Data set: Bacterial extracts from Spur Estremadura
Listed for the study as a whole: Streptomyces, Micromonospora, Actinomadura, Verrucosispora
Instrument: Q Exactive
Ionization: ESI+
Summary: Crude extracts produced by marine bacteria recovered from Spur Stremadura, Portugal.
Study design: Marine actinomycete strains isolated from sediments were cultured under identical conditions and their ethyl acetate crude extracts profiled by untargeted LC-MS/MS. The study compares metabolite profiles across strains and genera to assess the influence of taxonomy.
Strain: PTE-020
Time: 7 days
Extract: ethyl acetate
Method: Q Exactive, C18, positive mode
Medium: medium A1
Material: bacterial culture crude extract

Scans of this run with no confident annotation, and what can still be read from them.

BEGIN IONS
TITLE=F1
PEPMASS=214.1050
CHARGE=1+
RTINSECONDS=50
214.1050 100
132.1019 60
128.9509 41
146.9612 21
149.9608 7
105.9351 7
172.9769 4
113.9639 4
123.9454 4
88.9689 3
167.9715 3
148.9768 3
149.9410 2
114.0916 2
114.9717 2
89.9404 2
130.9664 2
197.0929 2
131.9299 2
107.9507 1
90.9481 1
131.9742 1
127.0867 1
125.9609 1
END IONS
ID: Tentative composition C8H17NNaO4+.

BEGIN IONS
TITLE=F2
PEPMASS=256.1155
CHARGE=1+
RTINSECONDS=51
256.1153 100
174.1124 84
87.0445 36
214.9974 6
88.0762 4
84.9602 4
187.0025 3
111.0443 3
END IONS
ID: Tentatively 2-[2-acetyloxyethyl(2-hydroxyethyl)amino]ethyl acetate, CC(=O)OCCN(CCO)CCOC(C)=O (C10H19NO5, [M+Na]+). Class: Carboxylic acids and derivatives. This ion alone may not settle the call. (p = 0.59).
Fragment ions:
  m/z 87.0445 C4H7O2+
  m/z 88.0762 C4H10NO+
  m/z 174.1124 C8H16NO3+ (C2H3NaO2 lost)
  m/z 256.1153 precursor

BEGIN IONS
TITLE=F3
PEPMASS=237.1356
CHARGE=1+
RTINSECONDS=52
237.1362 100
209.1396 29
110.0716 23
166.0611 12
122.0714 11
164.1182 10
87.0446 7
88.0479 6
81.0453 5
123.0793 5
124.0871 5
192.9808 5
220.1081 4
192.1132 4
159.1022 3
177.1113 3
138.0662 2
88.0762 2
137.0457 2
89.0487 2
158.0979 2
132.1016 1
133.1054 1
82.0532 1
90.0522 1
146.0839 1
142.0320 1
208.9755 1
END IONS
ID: Losses from the precursor: NH3 to 220.1081, CO to 209.1396, CH3NO to 192.1132. Formula candidates: C11H17N4O2+ 0.73. If C11H17N4O2+: assigned ions: 220.1081 C11H14N3O2+, 209.1396 C10H17N4O+, 192.1132 C10H14N3O+, 166.0611 C7H8N3O2+, 164.1182 C9H14N3+, 138.0662 C6H8N3O+, 137.0457 C5H5N4O+, 132.1016 C6H14NO2+, 124.0871 C6H10N3+, 122.0714 C6H8N3+, 110.0716 C5H8N3+, 88.0762 C4H10NO+, 87.0446 C4H7O2+, 81.0453 C4H5N2+.

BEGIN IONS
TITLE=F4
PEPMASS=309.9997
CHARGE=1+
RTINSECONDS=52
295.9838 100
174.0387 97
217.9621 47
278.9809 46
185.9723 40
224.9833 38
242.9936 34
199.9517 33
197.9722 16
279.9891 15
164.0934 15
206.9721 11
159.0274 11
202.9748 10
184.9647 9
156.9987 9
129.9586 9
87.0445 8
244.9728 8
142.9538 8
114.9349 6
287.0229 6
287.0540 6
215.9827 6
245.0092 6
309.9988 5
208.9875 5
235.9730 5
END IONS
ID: Reads as inorganic or metal-containing ion. (p = 0.80)

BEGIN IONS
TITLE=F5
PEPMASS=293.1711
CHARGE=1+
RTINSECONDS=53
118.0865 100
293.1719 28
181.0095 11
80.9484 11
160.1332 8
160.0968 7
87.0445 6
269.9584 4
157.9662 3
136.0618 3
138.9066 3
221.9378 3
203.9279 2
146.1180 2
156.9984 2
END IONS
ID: Tentative composition C12H25N2O6+. This ion alone may not settle the call. (p = 0.78).
Fragment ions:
  m/z 87.0445 C4H7O2+
  m/z 118.0865 C5H12NO2+
  m/z 160.0968 C7H14NO3+
  m/z 160.1332 C8H18NO2+
  m/z 293.1719 precursor

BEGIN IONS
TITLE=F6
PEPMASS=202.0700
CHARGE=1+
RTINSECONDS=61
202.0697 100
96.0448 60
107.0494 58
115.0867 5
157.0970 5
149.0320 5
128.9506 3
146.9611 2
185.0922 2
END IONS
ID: Fragments with one fitting formula: 96.0448 C5H6NO+. Formula candidates: C8H12NO5+ 0.31.

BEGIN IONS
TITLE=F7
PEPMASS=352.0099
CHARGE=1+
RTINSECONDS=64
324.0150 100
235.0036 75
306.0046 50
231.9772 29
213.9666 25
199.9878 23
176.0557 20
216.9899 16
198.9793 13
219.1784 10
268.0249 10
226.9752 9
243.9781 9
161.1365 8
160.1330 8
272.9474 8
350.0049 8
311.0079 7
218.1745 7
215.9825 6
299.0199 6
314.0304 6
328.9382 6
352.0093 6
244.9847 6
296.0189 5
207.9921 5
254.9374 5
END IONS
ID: Losses from the precursor: CO to 324.0150, CH2O2 to 306.0046. Formula candidates: C9H12N3O8P2+ 0.47; C11H12Cl2N3O6+ 0.33.

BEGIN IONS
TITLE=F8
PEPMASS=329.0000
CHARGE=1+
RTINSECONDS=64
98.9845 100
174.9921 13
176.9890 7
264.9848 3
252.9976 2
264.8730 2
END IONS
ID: Reads as inorganic or metal-containing ion. (p = 0.80)

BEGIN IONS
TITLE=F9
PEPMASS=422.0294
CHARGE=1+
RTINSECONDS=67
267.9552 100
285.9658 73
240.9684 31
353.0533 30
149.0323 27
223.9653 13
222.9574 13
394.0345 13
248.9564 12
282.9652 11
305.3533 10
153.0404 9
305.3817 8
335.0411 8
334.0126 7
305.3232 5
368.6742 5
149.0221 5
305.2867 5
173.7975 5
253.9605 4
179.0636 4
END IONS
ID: Reads as inorganic or metal-containing ion. (p = 0.80)

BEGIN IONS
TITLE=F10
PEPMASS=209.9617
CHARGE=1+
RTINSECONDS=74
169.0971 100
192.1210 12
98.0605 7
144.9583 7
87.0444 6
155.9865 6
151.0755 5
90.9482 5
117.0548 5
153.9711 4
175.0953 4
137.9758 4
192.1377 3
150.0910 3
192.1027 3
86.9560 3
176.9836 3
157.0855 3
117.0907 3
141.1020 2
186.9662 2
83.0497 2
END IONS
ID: Not annotated.

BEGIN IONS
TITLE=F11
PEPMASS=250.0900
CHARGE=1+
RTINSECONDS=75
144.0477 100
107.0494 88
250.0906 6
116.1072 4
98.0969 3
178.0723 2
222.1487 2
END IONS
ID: Formula candidates: C13H16NO2S+ 0.87. If right, neutral C13H15NO2S, [M+H]+. If C13H16NO2S+: fragment formulas: 144.0477 C6H10NOS+, 107.0494 C7H7O+.

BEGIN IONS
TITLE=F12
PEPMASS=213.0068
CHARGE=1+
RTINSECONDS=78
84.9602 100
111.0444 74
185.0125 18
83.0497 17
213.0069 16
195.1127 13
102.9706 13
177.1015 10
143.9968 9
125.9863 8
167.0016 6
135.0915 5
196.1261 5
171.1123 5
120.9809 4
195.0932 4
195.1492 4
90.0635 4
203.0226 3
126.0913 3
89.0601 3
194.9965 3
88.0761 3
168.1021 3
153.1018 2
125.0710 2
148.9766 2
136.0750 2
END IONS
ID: Losses from the precursor: CO to 185.0125.

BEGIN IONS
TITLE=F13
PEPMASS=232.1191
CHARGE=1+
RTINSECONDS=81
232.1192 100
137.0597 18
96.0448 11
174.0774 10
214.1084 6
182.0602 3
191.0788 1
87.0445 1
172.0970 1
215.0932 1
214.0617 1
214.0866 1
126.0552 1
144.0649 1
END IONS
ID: Losses from the precursor: H2O to 214.1084. Fragments with one fitting formula: 172.0970 C8H14NO3+, 96.0448 C5H6NO+, 87.0445 C4H7O2+.

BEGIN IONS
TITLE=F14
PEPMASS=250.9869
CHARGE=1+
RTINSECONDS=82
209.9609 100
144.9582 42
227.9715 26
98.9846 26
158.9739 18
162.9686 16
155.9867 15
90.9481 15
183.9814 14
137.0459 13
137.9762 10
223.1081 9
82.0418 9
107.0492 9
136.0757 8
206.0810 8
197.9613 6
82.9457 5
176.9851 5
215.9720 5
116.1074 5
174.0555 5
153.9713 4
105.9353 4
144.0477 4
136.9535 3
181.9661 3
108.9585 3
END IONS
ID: Reads as inorganic or metal-containing ion. (p = 0.80)

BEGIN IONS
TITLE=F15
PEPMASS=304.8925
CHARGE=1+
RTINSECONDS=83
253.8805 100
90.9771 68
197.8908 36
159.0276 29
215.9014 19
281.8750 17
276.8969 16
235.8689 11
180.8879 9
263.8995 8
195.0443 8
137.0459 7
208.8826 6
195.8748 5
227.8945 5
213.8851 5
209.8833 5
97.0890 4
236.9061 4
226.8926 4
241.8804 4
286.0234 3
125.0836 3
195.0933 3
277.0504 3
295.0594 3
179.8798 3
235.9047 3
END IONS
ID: Reads as inorganic or metal-containing ion. (p = 0.80)

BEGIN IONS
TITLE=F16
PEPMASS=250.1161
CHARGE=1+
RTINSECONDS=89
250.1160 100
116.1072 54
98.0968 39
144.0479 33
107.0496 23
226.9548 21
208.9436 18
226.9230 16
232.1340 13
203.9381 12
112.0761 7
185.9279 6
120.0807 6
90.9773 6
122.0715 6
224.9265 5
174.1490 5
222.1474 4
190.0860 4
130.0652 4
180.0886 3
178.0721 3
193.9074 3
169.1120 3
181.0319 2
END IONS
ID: Likely formula C10H17N3O3 ([M+Na]+, ion C10H17N3NaO3+). Class: Carboxylic acids and derivatives. This ion alone may not settle the call. (p = 0.89).
Fragment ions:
  m/z 98.0968 C6H12N+
  m/z 107.0496 C7H7O+
  m/z 112.0761 C6H10NO+
  m/z 116.1072 C6H14NO+
  m/z 120.0807 C8H10N+
  m/z 122.0715 C6H8N3+
  m/z 130.0652 C9H8N+
  m/z 250.1160 precursor

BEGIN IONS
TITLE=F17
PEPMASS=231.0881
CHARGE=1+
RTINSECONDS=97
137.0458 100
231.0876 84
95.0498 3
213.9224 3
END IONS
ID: Tentative composition C11H11N4O2+. (p = 0.50).
Fragment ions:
  m/z 137.0458 C5H5N4O+ (C6H6O lost)
  m/z 231.0876 precursor

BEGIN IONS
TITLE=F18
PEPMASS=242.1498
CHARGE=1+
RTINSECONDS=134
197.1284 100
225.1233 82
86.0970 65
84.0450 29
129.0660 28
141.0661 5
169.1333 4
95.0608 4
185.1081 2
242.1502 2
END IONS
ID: Tentatively CC(C)CC1NC(=O)C(CCC(N)=O)NC1=O or a related isomer (C11H19N3O3, [M+H]+). Class: Carboxylic acids and derivatives. (p = 0.64).
Chance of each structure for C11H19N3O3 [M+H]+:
  CC(C)CC1NC(=O)C(CCC(N)=O)NC1=O, p=64%
  3-(5-butan-2-yl-3,6-dioxopiperazin-2-yl)propanamide, CCC(C)C1NC(=O)C(CCC(N)=O)NC1=O (in silico), p=3%
  not listed, p=33%
Fragment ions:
  m/z 84.0450 C4H6NO+
  m/z 86.0970 C5H12N+
  m/z 129.0660 C5H9N2O2+
  m/z 141.0661 C6H9N2O2+
  m/z 197.1284 C10H17N2O2+ (CH3NO lost)
  m/z 225.1233 C11H17N2O3+ (NH3 lost)
  m/z 242.1502 precursor

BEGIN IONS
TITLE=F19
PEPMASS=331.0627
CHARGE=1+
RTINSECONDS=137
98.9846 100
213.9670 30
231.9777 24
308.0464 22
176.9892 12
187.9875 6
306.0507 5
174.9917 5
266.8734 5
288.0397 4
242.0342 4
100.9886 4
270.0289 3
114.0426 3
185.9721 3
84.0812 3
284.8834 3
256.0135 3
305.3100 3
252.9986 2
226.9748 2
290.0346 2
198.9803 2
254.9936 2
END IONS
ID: Reads as inorganic or metal-containing ion. (p = 0.80)
